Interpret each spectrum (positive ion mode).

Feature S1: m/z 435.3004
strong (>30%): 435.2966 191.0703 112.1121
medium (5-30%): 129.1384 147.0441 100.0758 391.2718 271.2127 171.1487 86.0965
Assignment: Small ions: 129.1384 C7H17N2+, 112.1121 C7H14N+, 100.0758 C5H10NO+, 86.0965 C5H12N+. Observed at 1.1 min.

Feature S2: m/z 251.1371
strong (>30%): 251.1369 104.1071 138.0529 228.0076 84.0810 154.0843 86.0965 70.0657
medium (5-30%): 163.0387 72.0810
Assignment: Best ion formula, uncertain: C11H20N2NaO3+. Confidence 0.59. Observed at 1.1 min.
Peaks:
- 251.1369 = precursor
- 154.0843 = C6H13NNaO2+ (loss of C5H7NO)
- 138.0529 = C5H9NNaO2+
- 104.1071 = C5H14NO+
- 86.0965 = C5H12N+
- 84.0810 = C5H10N+
- 72.0810 = C4H10N+
- 70.0657 = C4H8N+

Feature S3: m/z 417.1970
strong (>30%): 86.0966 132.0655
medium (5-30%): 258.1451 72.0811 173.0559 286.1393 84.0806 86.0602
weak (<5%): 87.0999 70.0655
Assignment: Likely formula C17H28N4O8 ([M+H]+, ion C17H29N4O8+). Confidence 0.90. Observed at 1.1 min.
Peaks:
- 286.1393 = C12H20N3O5+
- 258.1451 = C11H20N3O4+
- 173.0559 = C6H9N2O4+
- 132.0655 = C5H10NO3+
- 86.0966 = C5H12N+
- 86.0602 = C4H8NO+
- 84.0806 = C5H10N+
- 72.0811 = C4H10N+
- 70.0655 = C4H8N+

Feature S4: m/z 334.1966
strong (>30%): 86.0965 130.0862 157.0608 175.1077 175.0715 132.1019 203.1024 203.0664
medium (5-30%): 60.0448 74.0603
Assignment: [M+H]+ of C14H27N3O6; a weak lead is Thr-Thr-Leu, CC(C)CC(NC(=O)C(NC(=O)C(N)C(C)O)C(C)O)C(=O)O or something close to it. Confidence 0.50. Observed at 1.1 min.
Peaks:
- 203.1024 = C8H15N2O4+
- 203.0664 = C7H11N2O5+
- 175.1077 = C7H15N2O3+
- 175.0715 = C6H11N2O4+
- 157.0608 = C6H9N2O3+
- 132.1019 = C6H14NO2+
- 130.0862 = C6H12NO2+
- 86.0965 = C5H12N+
- 74.0603 = C3H8NO+
- 60.0448 = C2H6NO+
Possible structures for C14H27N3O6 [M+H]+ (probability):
- Thr-Thr-Leu, CC(C)CC(NC(=O)C(NC(=O)C(N)C(C)O)C(C)O)C(=O)O, p=14%
- Thr-Thr-Ile, CCC(C)C(NC(=O)C(NC(=O)C(N)C(C)O)C(C)O)C(=O)O, p=11%
- not listed, p=75%

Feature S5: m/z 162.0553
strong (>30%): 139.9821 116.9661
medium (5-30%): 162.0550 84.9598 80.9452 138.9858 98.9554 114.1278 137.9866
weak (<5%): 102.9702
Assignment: Probably not a sample metabolite as such: magnesium adduct ion, MgC3H12N3OS+. Confidence 0.56. Observed at 1.1 min.

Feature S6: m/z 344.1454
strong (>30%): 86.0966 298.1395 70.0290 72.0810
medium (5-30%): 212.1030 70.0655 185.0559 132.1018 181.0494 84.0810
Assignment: Likely formula C14H21N3O7 ([M+H]+, ion C14H22N3O7+). A better scan would help confirm this. Confidence 0.79. Observed at 1.1 min.
Peaks:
- 298.1395 = C13H20N3O5+ (loss of CH2O2)
- 212.1030 = C9H14N3O3+
- 185.0559 = C7H9N2O4+
- 181.0494 = C9H9O4+
- 132.1018 = C6H14NO2+
- 86.0966 = C5H12N+
- 84.0810 = C5H10N+
- 72.0810 = C4H10N+
- 70.0655 = C4H8N+
- 70.0290 = C3H4NO+

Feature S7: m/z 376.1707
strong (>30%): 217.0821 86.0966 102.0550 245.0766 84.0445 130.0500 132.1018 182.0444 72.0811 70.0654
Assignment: [M+H]+ of C15H25N3O8; a weak lead is Asp-Glu-Leu, CC(C)CC(NC(=O)C(CCC(=O)O)NC(=O)C(N)CC(=O)O)C(=O)O or something close to it. Confidence 0.51. Observed at 1.1 min.
Peaks:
- 245.0766 = C9H13N2O6+
- 217.0821 = C8H13N2O5+
- 182.0444 = C8H8NO4+
- 132.1018 = C6H14NO2+
- 130.0500 = C5H8NO3+
- 102.0550 = C4H8NO2+
- 86.0966 = C5H12N+
- 84.0445 = C4H6NO+
- 72.0811 = C4H10N+
- 70.0654 = C4H8N+
Possible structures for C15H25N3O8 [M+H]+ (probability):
- Asp-Glu-Ile, CCC(C)C(NC(=O)C(CCC(=O)O)NC(=O)C(N)CC(=O)O)C(=O)O, p=9%
- Asp-Glu-Leu, CC(C)CC(NC(=O)C(CCC(=O)O)NC(=O)C(N)CC(=O)O)C(=O)O, p=8%
- not listed, p=83%

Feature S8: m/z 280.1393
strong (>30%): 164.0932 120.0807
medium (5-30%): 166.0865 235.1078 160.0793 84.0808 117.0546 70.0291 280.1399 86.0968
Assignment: Composition C11H22NO7+; not identified further. A better scan would help confirm this. Observed at 1.1 min.

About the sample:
Organism or sample type: Mus musculus
Mass spectrometer: Q Exactive
Preparation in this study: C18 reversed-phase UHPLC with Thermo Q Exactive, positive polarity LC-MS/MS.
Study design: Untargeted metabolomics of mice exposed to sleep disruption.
Strain: C57BL/6N
Method: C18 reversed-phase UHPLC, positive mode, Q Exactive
Treatment: sleep disruption (group not specified)
Data set: ONR MouseStudy
Tags: Sleep disruption
